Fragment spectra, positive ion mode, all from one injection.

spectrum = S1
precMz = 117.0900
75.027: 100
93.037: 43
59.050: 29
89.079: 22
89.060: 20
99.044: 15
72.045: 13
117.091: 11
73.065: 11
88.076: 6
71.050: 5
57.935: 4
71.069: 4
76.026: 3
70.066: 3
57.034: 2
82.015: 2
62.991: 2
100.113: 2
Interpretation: Ion C6H13O2+, likely [M+H]+ of C6H12O2; structure open. Much of the strong signal is not assigned to this ion. It comes off at 5.1 min.

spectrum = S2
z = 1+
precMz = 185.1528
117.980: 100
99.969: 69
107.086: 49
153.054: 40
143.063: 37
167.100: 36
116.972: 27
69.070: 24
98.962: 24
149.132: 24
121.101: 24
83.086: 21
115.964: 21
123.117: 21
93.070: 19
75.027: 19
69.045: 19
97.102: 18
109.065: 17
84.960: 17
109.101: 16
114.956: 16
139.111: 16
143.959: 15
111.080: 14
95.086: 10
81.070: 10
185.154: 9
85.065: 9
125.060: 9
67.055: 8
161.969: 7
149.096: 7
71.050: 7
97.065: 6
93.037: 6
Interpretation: Ion C11H21O2+, likely [M+H]+ of C11H20O2; structure open. Much of the strong signal is not assigned to this ion. It comes off at 5.1 min.

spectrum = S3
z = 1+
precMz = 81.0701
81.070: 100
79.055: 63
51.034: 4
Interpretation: Best ion formula, uncertain: C6H9+. It comes off at 5.1 min.

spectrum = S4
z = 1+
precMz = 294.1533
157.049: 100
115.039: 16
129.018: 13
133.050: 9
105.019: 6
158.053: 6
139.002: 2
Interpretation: Likely Triethyl citrate, CCOC(=O)CC(O)(CC(=O)OCC)C(=O)OCC (C12H20O7, [M+NH4]+). Estimated probability 0.88. It comes off at 5.2 min.
Ranked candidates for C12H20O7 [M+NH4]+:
Triethyl citrate, CCOC(=O)CC(O)(CC(=O)OCC)C(=O)OCC (88%)
not listed (12%)
Fragment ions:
105.019: C3H5O4+
115.039: C5H7O3+
129.018: C5H5O4+
133.050: C5H9O4+
157.049: C7H9O4+

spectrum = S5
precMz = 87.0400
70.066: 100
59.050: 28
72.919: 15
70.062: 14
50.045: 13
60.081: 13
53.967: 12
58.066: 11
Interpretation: No formula scored well. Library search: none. It comes off at 5.2 min.

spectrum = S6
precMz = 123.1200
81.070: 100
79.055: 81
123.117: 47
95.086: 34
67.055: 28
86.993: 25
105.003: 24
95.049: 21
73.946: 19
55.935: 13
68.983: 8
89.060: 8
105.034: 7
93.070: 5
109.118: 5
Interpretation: No formula scored well. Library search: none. It comes off at 5.2 min.

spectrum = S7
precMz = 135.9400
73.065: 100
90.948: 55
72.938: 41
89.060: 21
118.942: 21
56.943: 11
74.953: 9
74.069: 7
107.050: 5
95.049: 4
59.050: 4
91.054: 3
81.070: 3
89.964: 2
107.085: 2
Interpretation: No formula scored well. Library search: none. It comes off at 5.2 min.

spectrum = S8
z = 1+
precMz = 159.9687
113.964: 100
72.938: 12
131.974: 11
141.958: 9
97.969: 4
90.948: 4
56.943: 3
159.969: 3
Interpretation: Reads as inorganic or metal-containing ion. Estimated probability 0.80. It comes off at 5.2 min.

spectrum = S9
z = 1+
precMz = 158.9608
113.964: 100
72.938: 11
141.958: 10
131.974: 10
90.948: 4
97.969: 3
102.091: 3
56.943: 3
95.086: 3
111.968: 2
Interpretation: Reads as inorganic or metal-containing ion. Estimated probability 0.80. It comes off at 5.2 min.

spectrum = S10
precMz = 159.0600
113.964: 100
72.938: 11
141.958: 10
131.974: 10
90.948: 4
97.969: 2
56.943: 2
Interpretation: Reads as inorganic or metal-containing ion. Estimated probability 0.80. It comes off at 5.3 min.

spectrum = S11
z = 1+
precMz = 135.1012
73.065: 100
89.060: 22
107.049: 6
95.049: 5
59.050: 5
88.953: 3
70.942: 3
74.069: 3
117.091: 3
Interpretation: Likely 2-(2-Ethoxyethoxy)ethanol, CCOCCOCCO (C6H14O3, [M+H]+). Estimated probability 0.80. It comes off at 5.3 min.
Ranked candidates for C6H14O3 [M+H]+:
2-(2-Ethoxyethoxy)ethanol, CCOCCOCCO (80%)
not listed (20%)
Fragment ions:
59.050: C3H7O+
73.065: C4H9O+
89.060: C4H9O2+

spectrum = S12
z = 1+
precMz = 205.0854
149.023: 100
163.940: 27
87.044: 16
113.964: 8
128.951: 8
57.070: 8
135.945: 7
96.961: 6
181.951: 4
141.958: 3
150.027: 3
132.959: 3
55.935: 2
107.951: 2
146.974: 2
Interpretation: [M+H-H2O]+ of C12H14O4; a weak lead is Monobutyl phthalate, CCCCOC(=O)c1ccccc1C(=O)O or something close to it. Likely class: Benzene and substituted derivatives. Estimated probability 0.66. It comes off at 5.3 min.
Ranked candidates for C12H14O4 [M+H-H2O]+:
Monobutyl phthalate, CCCCOC(=O)c1ccccc1C(=O)O (30%)
not listed (70%)
Fragment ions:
57.070: C4H9+
87.044: C4H7O2+
149.023: C8H5O3+

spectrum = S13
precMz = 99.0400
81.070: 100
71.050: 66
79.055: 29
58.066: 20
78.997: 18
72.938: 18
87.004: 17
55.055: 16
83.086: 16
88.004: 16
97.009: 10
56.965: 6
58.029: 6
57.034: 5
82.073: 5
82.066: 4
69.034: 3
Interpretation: No formula scored well. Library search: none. It comes off at 5.3 min.

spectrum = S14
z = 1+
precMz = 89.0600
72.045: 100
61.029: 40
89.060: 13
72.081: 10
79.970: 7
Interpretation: Composition C4H9O2+; not identified further. A better scan would help confirm this. Much of the strong signal is not assigned to this ion. It comes off at 5.3 min.

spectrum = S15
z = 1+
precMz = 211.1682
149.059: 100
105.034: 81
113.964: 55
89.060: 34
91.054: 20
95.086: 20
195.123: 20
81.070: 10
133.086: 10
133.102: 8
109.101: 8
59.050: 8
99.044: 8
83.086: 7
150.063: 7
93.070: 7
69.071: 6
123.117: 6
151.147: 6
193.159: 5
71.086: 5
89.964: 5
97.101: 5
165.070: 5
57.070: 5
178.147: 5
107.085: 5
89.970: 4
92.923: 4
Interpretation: Ion C13H23O2+, likely [M+H]+ of C13H22O2; structure open. Much of the strong signal is not assigned to this ion. It comes off at 5.3 min.

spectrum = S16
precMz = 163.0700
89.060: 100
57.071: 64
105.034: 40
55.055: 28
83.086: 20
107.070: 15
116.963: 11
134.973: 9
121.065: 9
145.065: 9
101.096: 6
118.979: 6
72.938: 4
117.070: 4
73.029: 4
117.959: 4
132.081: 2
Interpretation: Low-mass fragments fit 107.070 C4H11O3+, 89.060 C4H9O2+. No formula scored well. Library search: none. It comes off at 5.3 min.

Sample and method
Organisms in the study include: Bacteria, Fungi
Acquired on: Q Exactive Plus
Preparation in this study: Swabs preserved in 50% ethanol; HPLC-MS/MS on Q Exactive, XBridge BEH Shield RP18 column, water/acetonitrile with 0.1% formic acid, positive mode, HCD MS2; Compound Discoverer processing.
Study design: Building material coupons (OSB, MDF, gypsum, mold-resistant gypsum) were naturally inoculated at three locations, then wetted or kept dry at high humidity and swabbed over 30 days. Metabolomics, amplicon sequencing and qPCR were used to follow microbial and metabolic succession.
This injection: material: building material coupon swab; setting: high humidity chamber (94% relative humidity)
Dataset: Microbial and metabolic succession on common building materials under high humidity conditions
Tags: metabolomics, built environment
